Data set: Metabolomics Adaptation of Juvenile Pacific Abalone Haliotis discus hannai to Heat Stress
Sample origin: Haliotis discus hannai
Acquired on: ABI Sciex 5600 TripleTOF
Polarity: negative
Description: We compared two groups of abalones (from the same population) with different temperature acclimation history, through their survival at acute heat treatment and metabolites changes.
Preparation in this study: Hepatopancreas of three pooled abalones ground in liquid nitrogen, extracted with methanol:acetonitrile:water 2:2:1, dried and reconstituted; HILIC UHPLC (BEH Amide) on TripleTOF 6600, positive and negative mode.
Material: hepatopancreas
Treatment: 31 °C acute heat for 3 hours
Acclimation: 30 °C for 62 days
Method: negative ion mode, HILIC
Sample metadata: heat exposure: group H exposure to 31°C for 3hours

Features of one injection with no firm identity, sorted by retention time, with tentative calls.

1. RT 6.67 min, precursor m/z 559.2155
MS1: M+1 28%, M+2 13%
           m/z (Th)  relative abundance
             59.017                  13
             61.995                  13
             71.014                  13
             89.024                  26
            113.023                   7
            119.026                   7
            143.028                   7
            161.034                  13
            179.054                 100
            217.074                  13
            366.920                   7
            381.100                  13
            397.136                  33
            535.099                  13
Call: Small ions: 89.024 C3H5O3-, 71.014 C3H3O2-. Possible markers: 89.024 (lactate).

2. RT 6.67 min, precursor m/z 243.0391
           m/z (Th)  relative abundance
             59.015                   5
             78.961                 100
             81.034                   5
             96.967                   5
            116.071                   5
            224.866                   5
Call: Small ions: 59.015 C2H3O2-.

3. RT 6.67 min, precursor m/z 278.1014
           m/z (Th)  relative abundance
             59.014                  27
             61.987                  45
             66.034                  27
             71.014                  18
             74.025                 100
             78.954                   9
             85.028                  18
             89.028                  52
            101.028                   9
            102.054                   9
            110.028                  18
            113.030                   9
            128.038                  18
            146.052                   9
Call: Small ions: 74.025 C2H4NO2-, 71.014 C3H3O2-, 59.014 C2H3O2-. Possible markers: 74.025 (glycinate).

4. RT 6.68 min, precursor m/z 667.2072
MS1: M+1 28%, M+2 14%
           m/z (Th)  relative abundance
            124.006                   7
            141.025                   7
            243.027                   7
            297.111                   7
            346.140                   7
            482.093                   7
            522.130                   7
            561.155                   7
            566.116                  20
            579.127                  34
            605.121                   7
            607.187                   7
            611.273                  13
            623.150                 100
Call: Tentative formulas, best first: C28H35N4O15-, score 0.09.

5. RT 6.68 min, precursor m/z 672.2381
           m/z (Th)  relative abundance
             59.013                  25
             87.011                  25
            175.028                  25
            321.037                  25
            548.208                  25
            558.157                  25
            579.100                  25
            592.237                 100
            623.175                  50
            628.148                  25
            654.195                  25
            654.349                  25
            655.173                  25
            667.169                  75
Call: Small ions: 87.011 C3H3O3-, 59.013 C2H3O2-.

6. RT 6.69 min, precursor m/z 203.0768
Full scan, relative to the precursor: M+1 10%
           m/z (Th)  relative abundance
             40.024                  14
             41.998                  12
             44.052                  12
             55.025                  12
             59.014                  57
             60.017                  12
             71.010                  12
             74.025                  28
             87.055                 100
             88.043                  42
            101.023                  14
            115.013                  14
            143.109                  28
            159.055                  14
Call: Small ions: 74.025 C2H4NO2-, 59.014 C2H3O2-. Possible markers: 74.025 (glycinate).

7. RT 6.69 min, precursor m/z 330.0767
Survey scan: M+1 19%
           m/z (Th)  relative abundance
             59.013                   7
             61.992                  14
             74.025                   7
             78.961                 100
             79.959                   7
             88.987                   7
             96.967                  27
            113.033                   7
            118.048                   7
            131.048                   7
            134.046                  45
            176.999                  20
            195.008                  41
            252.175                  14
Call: Small ions: 74.025 C2H4NO2-, 59.013 C2H3O2-.

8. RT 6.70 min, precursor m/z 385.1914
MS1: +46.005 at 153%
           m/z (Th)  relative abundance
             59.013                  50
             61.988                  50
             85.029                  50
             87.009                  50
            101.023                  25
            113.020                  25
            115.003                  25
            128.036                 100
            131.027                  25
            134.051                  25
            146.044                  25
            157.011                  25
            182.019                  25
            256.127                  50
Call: Small ions: 128.036 C5H6NO3-, 115.003 C4H3O4-, 87.009 C3H3O3-, 59.013 C2H3O2-.

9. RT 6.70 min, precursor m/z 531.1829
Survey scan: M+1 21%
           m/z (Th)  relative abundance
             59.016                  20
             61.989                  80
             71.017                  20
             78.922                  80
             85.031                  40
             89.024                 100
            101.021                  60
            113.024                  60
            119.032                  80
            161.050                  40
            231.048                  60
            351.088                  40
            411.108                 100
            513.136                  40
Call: Small ions: 89.024 C3H5O3-, 85.031 C4H5O2-. Possible markers: 89.024 (lactate).

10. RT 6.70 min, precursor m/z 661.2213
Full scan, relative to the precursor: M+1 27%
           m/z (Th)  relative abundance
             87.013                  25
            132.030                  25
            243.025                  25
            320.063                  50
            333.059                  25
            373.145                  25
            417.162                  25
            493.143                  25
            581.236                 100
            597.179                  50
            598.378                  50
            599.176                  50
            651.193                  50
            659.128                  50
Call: No confident match or formula.

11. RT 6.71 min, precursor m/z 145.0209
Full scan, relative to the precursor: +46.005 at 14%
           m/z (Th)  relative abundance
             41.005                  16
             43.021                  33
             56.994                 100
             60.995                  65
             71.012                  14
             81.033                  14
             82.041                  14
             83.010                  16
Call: Small ions: 43.021 C2H3O-, 41.005 C2HO-.

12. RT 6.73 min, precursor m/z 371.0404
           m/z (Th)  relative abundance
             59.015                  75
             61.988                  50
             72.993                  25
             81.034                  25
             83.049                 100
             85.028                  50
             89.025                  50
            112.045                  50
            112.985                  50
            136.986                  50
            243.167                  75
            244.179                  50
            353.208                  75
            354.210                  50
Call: Small ions: 89.025 C3H5O3-, 72.993 C2HO3-, 59.015 C2H3O2-. Possible markers: 89.025 (lactate). The spectrum may be mixed.

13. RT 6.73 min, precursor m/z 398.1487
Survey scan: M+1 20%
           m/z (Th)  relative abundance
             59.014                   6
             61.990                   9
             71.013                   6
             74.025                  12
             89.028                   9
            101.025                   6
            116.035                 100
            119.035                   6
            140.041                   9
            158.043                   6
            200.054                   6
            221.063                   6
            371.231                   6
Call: Small ions: 116.035 C4H6NO3-, 74.025 C2H4NO2-, 71.013 C3H3O2-, 59.014 C2H3O2-.

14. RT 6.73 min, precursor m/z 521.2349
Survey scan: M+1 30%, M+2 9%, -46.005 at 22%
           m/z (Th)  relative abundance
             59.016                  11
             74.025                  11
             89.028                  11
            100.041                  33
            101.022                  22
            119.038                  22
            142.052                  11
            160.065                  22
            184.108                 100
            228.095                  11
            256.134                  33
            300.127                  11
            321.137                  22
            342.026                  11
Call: Small ions: 100.041 C4H6NO2-, 74.025 C2H4NO2-.

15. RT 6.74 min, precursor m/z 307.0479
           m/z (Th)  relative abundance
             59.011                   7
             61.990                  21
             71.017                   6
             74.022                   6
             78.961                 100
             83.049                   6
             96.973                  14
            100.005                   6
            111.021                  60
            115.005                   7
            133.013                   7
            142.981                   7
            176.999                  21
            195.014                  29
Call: Small ions: 115.005 C4H3O4-, 100.005 C3H2NO3-.

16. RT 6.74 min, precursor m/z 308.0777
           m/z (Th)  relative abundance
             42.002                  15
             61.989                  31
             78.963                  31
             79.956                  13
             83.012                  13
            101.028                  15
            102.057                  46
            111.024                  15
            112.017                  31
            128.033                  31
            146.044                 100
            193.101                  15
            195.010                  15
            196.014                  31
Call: Small ions: 102.057 C4H8NO2-.

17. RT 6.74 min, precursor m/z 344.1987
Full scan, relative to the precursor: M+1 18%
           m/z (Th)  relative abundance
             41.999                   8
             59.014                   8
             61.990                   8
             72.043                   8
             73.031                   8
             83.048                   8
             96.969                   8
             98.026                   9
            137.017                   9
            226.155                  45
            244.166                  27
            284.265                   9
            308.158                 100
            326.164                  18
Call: Small ions: 98.026 C4H4NO2-, 73.031 C3H5O2-, 59.014 C2H3O2-.

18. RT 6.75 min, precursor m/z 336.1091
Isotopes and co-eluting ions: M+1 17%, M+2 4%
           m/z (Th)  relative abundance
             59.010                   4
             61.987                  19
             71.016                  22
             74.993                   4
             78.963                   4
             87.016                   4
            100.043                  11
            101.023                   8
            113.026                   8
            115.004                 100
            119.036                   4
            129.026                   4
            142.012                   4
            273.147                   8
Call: Small ions: 115.004 C4H3O4-, 113.026 C5H5O3-, 100.043 C4H6NO2-, 71.016 C3H3O2-.

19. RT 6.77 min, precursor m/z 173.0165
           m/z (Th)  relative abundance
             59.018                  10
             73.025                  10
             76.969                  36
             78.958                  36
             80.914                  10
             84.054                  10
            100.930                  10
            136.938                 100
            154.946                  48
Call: Reads as inorganic or metal-containing ion. Estimated probability 0.80.

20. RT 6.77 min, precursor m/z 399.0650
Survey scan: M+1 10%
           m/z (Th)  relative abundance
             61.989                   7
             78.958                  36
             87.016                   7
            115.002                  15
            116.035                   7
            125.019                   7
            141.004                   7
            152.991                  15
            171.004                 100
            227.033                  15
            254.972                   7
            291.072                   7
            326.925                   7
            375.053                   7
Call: Small ions: 116.035 C4H6NO3-.

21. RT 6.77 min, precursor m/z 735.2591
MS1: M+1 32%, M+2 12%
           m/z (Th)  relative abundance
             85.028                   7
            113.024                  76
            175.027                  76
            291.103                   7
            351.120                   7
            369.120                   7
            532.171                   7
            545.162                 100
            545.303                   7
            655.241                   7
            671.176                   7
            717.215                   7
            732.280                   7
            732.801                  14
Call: Tentative formulas, best first: C28H47O22-, score 0.14; C34H43N2O16-, score 0.08.

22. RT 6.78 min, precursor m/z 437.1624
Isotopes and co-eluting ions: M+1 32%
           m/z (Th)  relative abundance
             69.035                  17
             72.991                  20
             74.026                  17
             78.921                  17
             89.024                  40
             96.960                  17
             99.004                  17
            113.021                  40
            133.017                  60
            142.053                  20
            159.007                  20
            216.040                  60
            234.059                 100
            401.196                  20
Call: Small ions: 89.024 C3H5O3-, 74.026 C2H4NO2-. Possible markers: 89.024 (lactate), 74.026 (glycinate).

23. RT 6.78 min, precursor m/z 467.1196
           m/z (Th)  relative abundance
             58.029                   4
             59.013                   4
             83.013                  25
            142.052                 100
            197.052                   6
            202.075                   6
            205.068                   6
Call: Tentative formulas, best first: C22H19N4O8-, score 0.09.

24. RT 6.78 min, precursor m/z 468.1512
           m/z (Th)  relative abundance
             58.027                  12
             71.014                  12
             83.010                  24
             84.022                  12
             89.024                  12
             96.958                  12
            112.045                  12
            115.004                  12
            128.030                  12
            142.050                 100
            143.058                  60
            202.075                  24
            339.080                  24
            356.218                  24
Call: Small ions: 115.004 C4H3O4-, 89.024 C3H5O3-, 71.014 C3H3O2-.

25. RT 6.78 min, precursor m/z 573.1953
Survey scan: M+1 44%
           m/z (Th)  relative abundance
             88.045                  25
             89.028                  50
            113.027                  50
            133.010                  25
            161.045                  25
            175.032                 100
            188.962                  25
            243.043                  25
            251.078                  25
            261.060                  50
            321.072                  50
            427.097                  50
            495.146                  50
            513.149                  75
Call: Tentative formulas, best first: C31H30FN4O4S-, score 0.25.

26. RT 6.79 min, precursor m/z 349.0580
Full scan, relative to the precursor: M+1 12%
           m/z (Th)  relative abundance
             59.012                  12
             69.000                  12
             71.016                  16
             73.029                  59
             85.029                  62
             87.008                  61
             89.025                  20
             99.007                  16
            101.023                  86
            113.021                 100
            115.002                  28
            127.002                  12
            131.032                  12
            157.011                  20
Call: Small ions: 89.025 C3H5O3-, 87.008 C3H3O3-, 73.029 C3H5O2-, 71.016 C3H3O2-. Possible markers: 89.025 (lactate).

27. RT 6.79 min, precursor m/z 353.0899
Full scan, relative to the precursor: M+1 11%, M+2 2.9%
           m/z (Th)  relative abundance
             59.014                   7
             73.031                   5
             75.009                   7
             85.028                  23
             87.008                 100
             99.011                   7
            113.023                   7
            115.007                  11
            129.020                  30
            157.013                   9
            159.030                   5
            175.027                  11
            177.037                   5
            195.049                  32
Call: Small ions: 99.011 C4H3O3-, 87.008 C3H3O3-, 75.009 C2H3O3-, 73.031 C3H5O2-, 59.014 C2H3O2-.

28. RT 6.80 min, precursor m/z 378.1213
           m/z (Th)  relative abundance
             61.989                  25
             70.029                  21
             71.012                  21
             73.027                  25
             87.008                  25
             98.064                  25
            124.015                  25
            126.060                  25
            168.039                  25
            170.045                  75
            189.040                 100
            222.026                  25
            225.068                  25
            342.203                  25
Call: Small ions: 87.008 C3H3O3-, 70.029 C3H4NO-.

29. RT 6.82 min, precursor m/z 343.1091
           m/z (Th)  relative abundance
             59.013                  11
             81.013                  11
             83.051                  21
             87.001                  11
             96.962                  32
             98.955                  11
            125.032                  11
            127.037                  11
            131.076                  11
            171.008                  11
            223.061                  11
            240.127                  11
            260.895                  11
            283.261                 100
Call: Small ions: 59.013 C2H3O2-.
